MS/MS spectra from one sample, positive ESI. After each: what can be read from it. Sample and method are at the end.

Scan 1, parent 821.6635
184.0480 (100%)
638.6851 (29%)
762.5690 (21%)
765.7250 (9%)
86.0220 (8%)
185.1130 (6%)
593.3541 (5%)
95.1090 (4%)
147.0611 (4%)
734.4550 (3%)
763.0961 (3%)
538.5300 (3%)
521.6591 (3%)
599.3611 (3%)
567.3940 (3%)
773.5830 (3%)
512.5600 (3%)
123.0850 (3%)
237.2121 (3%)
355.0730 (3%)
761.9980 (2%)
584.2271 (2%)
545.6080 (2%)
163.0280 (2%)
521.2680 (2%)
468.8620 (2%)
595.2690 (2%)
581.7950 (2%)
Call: Tentative composition C51H90NaO6+. tR 37.8 min.
Peak formulas, by exact mass: 184.0480 C10H9NaO2+•

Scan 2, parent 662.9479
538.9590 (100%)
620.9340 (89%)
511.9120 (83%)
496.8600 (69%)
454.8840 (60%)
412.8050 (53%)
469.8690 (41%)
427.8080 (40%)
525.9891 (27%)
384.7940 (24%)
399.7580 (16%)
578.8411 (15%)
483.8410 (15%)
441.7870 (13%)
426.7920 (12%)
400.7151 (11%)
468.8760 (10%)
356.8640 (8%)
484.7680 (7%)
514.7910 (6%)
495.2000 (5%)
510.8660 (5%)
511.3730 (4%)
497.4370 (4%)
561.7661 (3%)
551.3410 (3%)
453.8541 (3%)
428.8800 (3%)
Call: Reads as inorganic or metal-containing ion. tR 37.8 min.

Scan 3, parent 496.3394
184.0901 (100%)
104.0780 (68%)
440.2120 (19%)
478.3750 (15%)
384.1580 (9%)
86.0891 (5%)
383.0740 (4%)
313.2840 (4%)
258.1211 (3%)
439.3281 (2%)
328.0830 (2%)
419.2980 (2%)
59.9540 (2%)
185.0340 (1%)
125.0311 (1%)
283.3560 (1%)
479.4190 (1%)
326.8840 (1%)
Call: Tentative composition C24H51NO7P+. A better scan would help confirm this. tR 37.8 min.

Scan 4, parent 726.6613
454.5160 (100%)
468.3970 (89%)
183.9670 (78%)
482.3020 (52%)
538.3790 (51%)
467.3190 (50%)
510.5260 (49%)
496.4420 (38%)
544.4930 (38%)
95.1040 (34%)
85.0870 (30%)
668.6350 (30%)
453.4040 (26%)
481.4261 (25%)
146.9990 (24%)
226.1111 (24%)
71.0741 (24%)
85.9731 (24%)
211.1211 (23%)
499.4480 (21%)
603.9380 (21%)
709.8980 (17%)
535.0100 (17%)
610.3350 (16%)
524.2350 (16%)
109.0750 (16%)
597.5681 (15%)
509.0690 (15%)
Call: Tentative composition C44H88NO6+. Much of the strong signal is not assigned to this ion. tR 37.8 min.

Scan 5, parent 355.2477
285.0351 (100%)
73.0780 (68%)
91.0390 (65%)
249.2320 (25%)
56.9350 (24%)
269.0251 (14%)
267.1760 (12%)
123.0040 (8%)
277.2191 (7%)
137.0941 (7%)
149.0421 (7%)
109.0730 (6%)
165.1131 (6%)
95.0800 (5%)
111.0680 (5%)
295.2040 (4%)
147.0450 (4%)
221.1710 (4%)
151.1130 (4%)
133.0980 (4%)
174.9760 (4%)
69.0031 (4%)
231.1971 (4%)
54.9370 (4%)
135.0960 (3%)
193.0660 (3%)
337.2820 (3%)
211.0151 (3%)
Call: No formula scored well. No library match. tR 37.7 min.

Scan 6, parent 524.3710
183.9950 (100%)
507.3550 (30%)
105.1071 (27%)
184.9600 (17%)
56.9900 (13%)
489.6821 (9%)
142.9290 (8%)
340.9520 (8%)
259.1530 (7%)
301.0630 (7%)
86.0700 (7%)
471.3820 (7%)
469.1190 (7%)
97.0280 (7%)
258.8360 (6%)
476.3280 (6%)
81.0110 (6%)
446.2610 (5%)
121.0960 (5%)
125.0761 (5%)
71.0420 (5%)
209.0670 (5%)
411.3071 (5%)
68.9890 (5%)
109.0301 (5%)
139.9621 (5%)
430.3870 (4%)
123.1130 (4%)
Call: The ion is C26H55NO7P+. tR 37.8 min.

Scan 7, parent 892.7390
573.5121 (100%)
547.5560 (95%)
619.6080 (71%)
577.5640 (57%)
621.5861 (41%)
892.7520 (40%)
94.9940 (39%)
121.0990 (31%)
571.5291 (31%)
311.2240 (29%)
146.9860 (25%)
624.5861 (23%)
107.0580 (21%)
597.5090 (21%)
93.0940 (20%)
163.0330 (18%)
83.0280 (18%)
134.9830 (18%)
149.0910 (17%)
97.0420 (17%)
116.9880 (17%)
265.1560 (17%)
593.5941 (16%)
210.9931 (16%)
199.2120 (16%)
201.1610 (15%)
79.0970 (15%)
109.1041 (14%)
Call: Tentative composition C57H98NO6+. tR 37.7 min.

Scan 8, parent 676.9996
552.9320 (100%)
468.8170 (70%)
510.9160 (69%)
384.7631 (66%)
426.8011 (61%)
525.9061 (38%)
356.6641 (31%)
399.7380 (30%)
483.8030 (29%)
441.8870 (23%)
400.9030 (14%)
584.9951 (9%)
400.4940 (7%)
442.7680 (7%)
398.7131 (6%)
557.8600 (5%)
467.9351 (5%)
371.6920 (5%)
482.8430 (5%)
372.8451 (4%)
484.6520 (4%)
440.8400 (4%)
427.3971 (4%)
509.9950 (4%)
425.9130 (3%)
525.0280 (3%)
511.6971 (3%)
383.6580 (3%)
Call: Reads as inorganic or metal-containing ion. tR 37.8 min.

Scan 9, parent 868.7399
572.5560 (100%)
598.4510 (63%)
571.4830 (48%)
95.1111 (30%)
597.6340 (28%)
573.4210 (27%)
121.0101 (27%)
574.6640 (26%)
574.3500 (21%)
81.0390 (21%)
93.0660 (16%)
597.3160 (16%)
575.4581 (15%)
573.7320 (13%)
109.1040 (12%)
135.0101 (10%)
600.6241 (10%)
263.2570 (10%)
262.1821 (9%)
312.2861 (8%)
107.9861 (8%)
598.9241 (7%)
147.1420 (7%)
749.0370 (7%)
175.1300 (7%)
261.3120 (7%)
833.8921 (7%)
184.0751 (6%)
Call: Tentative composition C55H98NO6+. tR 37.7 min.

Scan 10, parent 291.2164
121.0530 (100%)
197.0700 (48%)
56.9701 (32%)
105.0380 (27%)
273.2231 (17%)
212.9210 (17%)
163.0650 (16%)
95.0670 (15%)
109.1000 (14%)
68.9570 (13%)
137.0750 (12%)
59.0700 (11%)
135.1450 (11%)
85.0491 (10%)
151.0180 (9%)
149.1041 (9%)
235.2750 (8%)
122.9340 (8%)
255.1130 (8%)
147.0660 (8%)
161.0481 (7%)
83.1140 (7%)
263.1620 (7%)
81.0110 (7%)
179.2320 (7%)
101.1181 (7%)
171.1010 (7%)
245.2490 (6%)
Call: No formula scored well. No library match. tR 37.8 min.

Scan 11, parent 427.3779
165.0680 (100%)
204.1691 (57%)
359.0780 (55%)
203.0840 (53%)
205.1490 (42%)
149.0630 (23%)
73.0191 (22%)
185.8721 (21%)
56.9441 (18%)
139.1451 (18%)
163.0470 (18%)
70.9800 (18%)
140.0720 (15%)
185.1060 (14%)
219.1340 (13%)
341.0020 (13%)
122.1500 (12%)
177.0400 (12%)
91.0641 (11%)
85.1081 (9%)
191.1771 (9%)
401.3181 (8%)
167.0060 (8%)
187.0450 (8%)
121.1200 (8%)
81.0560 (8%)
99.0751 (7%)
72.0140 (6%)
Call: The ion is C26H51O4+. A better scan would help confirm this. Much of the strong signal is not assigned to this ion. tR 37.8 min.

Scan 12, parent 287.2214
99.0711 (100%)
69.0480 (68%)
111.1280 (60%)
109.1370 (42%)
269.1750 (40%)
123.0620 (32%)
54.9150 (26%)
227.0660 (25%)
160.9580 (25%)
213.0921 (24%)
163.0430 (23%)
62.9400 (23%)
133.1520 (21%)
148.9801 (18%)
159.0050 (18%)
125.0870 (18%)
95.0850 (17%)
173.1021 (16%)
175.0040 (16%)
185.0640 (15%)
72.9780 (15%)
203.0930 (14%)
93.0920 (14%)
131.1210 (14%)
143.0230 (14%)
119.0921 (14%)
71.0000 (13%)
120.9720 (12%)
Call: No formula scored well. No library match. tR 37.8 min.

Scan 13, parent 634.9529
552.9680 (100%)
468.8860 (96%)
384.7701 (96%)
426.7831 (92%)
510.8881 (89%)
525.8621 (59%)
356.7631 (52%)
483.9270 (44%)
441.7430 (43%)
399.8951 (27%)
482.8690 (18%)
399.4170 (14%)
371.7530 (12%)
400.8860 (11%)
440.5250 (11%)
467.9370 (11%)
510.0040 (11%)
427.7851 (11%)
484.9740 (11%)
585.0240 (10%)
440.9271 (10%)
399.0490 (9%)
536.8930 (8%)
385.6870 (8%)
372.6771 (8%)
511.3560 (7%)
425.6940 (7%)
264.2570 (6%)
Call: Reads as inorganic or metal-containing ion. tR 37.7 min.

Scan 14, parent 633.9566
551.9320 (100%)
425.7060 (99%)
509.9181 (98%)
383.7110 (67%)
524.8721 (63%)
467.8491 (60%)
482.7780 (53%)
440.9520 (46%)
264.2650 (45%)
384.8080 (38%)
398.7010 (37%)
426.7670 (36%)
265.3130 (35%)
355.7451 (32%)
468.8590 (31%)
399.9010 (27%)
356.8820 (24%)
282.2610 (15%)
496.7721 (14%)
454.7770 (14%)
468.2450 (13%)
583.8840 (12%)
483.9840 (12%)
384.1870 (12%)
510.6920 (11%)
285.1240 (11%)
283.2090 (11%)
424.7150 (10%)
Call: Reads as inorganic or metal-containing ion. tR 37.8 min.

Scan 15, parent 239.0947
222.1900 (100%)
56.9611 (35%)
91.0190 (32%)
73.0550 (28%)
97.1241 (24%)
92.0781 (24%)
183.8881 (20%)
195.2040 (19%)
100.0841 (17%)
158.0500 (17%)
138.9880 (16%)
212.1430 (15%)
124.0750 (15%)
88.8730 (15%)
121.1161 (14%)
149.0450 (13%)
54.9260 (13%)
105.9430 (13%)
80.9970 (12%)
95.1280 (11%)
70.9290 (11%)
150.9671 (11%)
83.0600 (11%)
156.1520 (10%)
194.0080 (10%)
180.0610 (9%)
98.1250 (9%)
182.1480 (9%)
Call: No formula scored well. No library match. tR 37.8 min.

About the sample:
Organism or sample type: Homo sapiens
Instrument: Orbitrap Eclipse
Material: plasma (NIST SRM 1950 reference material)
Method: MS/MS in quadrupole linear ion trap
Study: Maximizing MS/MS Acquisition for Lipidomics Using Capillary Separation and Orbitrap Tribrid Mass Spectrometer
Tags: lipidomics, nanoLC, tribrid instrument
